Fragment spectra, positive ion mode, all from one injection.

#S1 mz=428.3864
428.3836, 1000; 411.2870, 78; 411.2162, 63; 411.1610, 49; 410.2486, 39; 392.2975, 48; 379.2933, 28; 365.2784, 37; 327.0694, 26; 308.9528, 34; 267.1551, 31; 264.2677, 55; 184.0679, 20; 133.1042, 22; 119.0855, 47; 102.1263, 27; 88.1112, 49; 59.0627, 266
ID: Fragments with one fitting formula: 119.0855 C9H11+, 88.1112 C5H14N+. Retention time: 1.4 min.

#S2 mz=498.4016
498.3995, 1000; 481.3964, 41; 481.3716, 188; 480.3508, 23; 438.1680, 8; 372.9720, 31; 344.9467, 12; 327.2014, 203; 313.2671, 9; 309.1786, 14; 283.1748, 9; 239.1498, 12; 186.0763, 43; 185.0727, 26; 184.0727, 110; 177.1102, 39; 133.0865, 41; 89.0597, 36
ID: Fragments with one fitting formula: 133.0865 C6H13O3+, 89.0597 C4H9O2+. Retention time: 1.4 min.

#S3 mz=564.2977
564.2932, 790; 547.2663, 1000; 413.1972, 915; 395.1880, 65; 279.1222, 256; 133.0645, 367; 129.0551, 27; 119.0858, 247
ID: C33H42NO7+; most likely C33H38O7 as [M+NH4]+. No structure assigned. Confidence 0.77. Retention time: 1.4 min.
Peaks:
- m/z 119.0858 C9H11+
- m/z 133.0645 C9H9O+
- m/z 279.1222 C15H19O5+
- m/z 395.1880 C24H27O5+
- m/z 413.1972 C24H29O6+
- m/z 547.2663 C33H39O7+ (loss of NH3)
- m/z 564.2932 C33H42NO7+ (precursor)

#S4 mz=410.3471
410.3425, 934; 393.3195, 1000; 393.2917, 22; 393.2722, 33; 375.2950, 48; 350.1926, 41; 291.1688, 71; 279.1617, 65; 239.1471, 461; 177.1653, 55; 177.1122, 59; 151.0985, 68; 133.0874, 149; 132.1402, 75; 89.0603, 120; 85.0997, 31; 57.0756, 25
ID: Mass differences fit NH3 to 393.3195. Fragments with one fitting formula: 89.0603 C4H9O2+. Retention time: 1.4 min.

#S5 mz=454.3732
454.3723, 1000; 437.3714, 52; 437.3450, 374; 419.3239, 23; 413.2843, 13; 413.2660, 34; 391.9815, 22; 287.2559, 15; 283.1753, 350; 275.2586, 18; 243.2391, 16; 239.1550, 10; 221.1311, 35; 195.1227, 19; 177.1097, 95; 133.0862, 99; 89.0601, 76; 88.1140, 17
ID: Tentatively CCCCCCCCCCCOCCOCCOCCOCCOCCOCCO or a related isomer (C23H48O7, [M+NH4]+). Likely class: Organooxygen compounds. Confidence 0.50. Retention time: 1.4 min.
Structure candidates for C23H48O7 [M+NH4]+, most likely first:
- CCCCCCCCCCCOCCOCCOCCOCCOCCOCCO 0.39
- CCCCCCCCCC(C)OCCOCCOCCOCCOCCOCCO (in silico) 0.03
- none of these 0.58
Peaks:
- m/z 89.0601 C4H9O2+
- m/z 133.0862 C6H13O3+
- m/z 195.1227 C8H19O5+
- m/z 275.2586 C16H35O3+
- m/z 283.1753 C12H27O7+
- m/z 437.3450 C23H49O7+ (loss of NH3)
- m/z 454.3723 C23H52NO7+ (precursor)

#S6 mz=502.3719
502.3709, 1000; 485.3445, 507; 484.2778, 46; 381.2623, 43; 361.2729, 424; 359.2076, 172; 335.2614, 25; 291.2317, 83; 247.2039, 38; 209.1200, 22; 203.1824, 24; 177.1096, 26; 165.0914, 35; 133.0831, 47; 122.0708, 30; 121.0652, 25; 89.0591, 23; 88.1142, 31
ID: Ion formula probably C27H52NO7+. A better scan would help confirm this. Retention time: 1.4 min.

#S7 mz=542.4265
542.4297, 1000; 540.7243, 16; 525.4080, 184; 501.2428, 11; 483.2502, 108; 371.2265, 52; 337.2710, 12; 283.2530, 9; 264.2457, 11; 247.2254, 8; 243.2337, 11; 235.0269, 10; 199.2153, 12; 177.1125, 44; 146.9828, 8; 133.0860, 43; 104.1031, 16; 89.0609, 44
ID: Ion formula probably C27H60NO9+. A better scan would help confirm this. Retention time: 1.4 min.

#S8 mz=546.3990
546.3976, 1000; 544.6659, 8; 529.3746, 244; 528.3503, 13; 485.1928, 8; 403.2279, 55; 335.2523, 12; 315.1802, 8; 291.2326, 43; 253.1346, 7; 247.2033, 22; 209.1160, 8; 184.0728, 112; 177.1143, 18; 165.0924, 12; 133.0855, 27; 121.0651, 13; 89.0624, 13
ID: Mass differences fit NH3 to 529.3746. Fragments with one fitting formula: 121.0651 C8H9O+. Retention time: 1.4 min.

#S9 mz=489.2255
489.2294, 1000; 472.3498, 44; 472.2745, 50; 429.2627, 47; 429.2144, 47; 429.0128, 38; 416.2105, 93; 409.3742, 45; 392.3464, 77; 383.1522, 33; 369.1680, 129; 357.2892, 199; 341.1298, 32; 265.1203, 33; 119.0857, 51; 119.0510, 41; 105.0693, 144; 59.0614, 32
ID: Fragments with one fitting formula: 119.0857 C9H11+, 105.0693 C8H9+, 59.0614 C2H7N2+. Retention time: 1.5 min.

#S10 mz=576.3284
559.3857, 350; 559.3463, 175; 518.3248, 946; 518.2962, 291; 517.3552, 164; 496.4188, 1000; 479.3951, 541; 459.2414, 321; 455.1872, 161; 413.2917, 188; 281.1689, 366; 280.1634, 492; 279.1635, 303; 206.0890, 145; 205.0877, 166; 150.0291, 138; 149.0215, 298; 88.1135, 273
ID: Fragments with one fitting formula: 150.0291 C6H4N3O2+. Retention time: 1.5 min.

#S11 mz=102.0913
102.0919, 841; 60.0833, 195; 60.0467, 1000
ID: Ion formula probably C5H12NO+. Retention time: 1.5 min.

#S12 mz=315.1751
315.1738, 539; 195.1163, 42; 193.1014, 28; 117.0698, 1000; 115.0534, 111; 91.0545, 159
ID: Ion formula probably C23H23O+. Confidence 0.78. Retention time: 1.5 min.
Peaks:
- m/z 91.0545 C7H7+
- m/z 115.0534 C9H7+
- m/z 117.0698 C9H9+
- m/z 195.1163 C15H15+
- m/z 315.1738 C23H23O+ (precursor)

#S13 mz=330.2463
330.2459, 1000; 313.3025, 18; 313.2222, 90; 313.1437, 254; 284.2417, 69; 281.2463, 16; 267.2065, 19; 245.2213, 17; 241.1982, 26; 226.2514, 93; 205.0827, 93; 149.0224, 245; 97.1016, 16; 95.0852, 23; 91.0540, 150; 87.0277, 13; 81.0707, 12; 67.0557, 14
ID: C18H36NO2S+; most likely C18H35NO2S as [M+H]+. No structure assigned. Retention time: 1.5 min.

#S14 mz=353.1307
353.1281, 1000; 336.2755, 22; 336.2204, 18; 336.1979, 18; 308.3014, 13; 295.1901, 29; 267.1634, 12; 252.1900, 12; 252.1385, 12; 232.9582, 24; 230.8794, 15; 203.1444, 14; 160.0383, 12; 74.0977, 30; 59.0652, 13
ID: Ion formula probably C23H22KO+. Another ion of the same compound would help confirm this. Retention time: 1.5 min.

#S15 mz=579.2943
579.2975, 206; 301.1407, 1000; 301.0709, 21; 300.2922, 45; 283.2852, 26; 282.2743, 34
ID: Ion formula probably C32H44NaO8+. Confidence 0.69. Retention time: 1.5 min.
Peaks:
- m/z 301.1407 C16H22NaO4+
- m/z 579.2975 C32H44NaO8+ (precursor)

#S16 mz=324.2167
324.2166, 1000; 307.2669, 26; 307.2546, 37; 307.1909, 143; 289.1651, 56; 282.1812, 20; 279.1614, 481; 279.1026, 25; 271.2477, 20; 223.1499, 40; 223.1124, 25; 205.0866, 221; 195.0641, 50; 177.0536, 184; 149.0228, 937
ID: C18H30NO4+; most likely C18H26O4 as [M+NH4]+. No structure assigned. Likely class: Benzene and substituted derivatives. A better scan would help confirm this. Confidence 0.76. Retention time: 1.6 min.
Structure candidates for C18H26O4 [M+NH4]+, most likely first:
- 1-O-butyl 4-O-hexyl benzene-1,4-dicarboxylate, CCCCCCOC(=O)c1ccc(C(=O)OCCCC)cc1 0.09
- 1-O-butyl 2-O-hexyl benzene-1,2-dicarboxylate, CCCCCCOC(=O)c1ccccc1C(=O)OCCCC 0.05
- 1-O-butyl 3-O-hexyl benzene-1,3-dicarboxylate, CCCCCCOC(=O)c1cccc(C(=O)OCCCC)c1 0.03
- none of these 0.83
Peaks:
- m/z 149.0228 C8H5O3+
- m/z 307.1909 C18H27O4+ (loss of NH3)
- m/z 324.2166 C18H30NO4+ (precursor)

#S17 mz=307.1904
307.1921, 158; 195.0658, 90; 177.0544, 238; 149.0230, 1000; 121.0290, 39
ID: Tentatively 2-O-(3-methylbutyl) 1-O-pentyl benzene-1,2-dicarboxylate, CCCCCOC(=O)c1ccccc1C(=O)OCCC(C)C or a related isomer (C18H26O4, [M+H]+). Likely class: Benzene and substituted derivatives. Confidence 0.51. Retention time: 1.6 min.
Peaks:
- m/z 149.0230 C8H5O3+
- m/z 177.0544 C10H9O3+
- m/z 195.0658 C10H11O4+
- m/z 307.1921 C18H27O4+ (precursor)

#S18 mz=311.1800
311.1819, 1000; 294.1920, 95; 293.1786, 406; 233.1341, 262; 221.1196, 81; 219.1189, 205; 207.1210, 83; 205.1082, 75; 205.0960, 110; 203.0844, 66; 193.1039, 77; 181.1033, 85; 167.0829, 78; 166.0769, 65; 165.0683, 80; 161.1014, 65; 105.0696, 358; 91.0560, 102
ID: Mass differences fit C6H6 to 233.1341. Fragments with one fitting formula: 105.0696 C8H9+. Retention time: 1.7 min.

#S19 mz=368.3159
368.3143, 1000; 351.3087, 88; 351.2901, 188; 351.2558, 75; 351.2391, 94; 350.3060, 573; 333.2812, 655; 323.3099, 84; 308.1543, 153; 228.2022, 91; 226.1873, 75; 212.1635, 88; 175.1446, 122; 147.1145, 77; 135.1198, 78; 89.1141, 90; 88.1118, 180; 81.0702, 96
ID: Ion formula C22H42NO3+; adduct and structure open. Retention time: 1.7 min.

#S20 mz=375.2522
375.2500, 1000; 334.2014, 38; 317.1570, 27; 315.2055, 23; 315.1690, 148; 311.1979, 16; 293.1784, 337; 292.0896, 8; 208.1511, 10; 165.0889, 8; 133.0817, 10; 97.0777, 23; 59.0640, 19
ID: Ion formula probably C21H36NaO4+. Another ion of the same compound would help confirm this. Retention time: 1.7 min.

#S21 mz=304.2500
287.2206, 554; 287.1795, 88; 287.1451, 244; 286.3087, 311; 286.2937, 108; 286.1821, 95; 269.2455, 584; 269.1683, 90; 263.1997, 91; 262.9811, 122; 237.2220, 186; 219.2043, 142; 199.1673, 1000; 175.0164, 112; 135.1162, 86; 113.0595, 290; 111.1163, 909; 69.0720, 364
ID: Fragments with one fitting formula: 111.1163 C8H15+. Retention time: 1.7 min.

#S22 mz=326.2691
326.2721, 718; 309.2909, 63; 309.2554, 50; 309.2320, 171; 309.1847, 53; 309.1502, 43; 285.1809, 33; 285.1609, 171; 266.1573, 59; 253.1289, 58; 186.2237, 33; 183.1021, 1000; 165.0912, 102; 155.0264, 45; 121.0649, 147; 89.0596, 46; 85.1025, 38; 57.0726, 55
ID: Tentative formulas, best first: C19H36NO3+, score 0.63. Top candidate: [M+H]+ of C19H35NO3. If C19H36NO3+: main product ions: 183.1021 C10H15O3+, 165.0912 C10H13O2+, 121.0649 C8H9O+. Retention time: 1.7 min.

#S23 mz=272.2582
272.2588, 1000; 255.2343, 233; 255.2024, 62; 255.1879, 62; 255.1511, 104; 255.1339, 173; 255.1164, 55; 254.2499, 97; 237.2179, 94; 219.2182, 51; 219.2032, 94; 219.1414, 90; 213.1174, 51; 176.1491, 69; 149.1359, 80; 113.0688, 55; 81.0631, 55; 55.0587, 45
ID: Ion formula probably C16H34NO2+. Retention time: 1.7 min.

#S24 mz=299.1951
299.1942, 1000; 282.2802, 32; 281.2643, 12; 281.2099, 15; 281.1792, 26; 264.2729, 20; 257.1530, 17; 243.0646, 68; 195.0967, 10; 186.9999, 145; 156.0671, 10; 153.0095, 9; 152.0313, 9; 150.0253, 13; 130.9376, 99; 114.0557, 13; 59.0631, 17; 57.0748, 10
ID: Not annotated. Retention time: 1.7 min.

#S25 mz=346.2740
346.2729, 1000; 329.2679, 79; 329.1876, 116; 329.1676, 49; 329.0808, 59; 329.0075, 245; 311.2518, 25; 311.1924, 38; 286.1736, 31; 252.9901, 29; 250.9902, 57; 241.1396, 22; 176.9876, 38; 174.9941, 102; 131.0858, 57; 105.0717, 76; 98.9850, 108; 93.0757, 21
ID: Ion formula probably C22H36NO2+. Retention time: 1.7 min.

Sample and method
Organism: Homo sapiens
This injection: genotype: PPP1R3B knockdown (shRNA); dose: 200 µM oleate for 24 h; strain: HuH-7_Lok; treatment: BSA-oleate; material: HuH-7_Lok liver cell line cells; medium: delipidated serum DMEM
Data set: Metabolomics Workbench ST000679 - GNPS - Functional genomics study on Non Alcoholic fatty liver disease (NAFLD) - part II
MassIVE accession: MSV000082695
